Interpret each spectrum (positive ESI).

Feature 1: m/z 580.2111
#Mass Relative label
160.0401 44 C9H6NO2+
171.0437 284
171.0779 46 C7H11N2O3+
172.0470 70
181.0645 94
199.0758 999
200.0800 165
256.0961 209
257.0984 53
283.1097 97
284.1106 44
300.0674 111
415.1288 62
Annotation: Best ion formula, uncertain: C30H34N3O7S+. Observed at 386 s.

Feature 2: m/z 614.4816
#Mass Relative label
66.0125 83
89.0595 138 C4H9O2+
112.9694 112
133.0860 999 C6H13O3+
133.9791 112
177.1110 372 C8H17O4+
195.1198 121 C15H15+
221.1405 102 C10H21O5+
265.1585 92 C19H21O+
327.1996 109
371.2215 138
383.1848 85
414.9883 84
415.2542 189 C18H39O10+
Annotation: Best ion formula, uncertain: C31H68NO10+. Observed at 490 s.
Possible structures for C31H64O10 [M+NH4]+ (probability): CCCCCCCCCCCCCOCCOCCOCCOCCOCCOCCOCCOCCOCCO 0.21; CC(C)CCCCCCCCCCOCCOCCOCCOCCOCCOCCOCCOCCOCCO 0.04; something else 0.75

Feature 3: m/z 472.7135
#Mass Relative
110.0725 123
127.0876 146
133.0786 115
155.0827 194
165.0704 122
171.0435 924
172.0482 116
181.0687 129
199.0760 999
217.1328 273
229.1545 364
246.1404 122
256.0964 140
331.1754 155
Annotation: Not annotated. Observed at 398 s.

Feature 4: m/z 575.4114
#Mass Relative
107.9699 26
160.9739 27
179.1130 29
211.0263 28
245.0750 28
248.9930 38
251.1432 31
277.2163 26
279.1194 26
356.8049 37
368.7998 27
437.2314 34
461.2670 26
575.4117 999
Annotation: Composition C29H60NaO9+; not identified further. This ion alone may not settle the call. Observed at 492 s.

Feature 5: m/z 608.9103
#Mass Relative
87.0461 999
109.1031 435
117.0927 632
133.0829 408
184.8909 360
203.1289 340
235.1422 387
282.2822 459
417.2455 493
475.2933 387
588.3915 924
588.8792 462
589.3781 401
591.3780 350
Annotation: Small ions: 109.1031 C8H13+, 87.0461 C4H7O2+. Observed at 529 s.

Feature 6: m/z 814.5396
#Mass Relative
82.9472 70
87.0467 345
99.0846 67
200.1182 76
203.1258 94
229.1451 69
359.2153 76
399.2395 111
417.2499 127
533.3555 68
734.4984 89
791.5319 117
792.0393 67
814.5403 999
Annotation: No annotation. Observed at 574 s.

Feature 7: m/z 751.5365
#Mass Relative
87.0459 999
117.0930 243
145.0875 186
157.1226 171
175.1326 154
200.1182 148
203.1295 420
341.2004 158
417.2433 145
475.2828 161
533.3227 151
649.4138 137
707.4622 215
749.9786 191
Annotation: Small ions: 117.0930 C6H13O2+, 87.0459 C4H7O2+. Observed at 559 s.

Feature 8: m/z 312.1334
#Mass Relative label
140.0506 59 C10H6N+
167.0610 489 C11H7N2+
168.0655 90
185.0713 999 C11H9N2O+
186.0755 112
191.1091 66 C12H15O2+
194.0709 53 C12H8N3+
195.0568 96 C12H7N2O+
213.0657 151 C12H9N2O2+
214.0726 75
248.1188 245 C16H14N3+
266.1267 544 C16H16N3O+
267.1327 64
268.1321 51
Annotation: [M+H]+ of C17H17N3O3; best candidate, uncertain: CC(C)C(NC(=O)c1cc2c(cn1)[nH]c1ccccc12)C(=O)O. Observed at 405 s.
Possible structures for C17H17N3O3 [M+H]+ (probability): CC(C)C(NC(=O)c1cc2c(cn1)[nH]c1ccccc12)C(=O)O 0.55; CC(C)C(NC(=O)c1nccc2c1[nH]c1ccccc12)C(=O)O (in silico) 0.05; something else 0.40

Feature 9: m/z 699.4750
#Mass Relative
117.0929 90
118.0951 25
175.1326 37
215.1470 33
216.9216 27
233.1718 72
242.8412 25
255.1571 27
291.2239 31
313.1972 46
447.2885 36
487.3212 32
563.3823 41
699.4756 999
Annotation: Small ions: 117.0929 C6H13O2+. Observed at 533 s.

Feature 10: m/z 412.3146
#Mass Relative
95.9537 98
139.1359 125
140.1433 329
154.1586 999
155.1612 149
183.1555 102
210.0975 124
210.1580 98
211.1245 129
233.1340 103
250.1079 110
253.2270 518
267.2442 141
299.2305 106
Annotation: Small ions: 154.1586 C10H20N+, 140.1433 C9H18N+. Observed at 393 s.

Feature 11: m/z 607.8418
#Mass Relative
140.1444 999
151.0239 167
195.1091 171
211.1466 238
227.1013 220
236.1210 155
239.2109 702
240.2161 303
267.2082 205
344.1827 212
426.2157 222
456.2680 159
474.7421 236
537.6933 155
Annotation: Small ions: 140.1444 C9H18N+. Observed at 386 s.

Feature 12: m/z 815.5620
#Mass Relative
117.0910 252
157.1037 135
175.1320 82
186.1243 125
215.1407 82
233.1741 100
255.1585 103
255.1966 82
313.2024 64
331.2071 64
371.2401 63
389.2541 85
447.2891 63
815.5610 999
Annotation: Unknown. Observed at 562 s.

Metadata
Sample origin: Staphylococcus aureus
Instrument: maxis
Preparation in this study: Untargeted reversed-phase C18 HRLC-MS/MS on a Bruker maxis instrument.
Medium: CA-MHB
Data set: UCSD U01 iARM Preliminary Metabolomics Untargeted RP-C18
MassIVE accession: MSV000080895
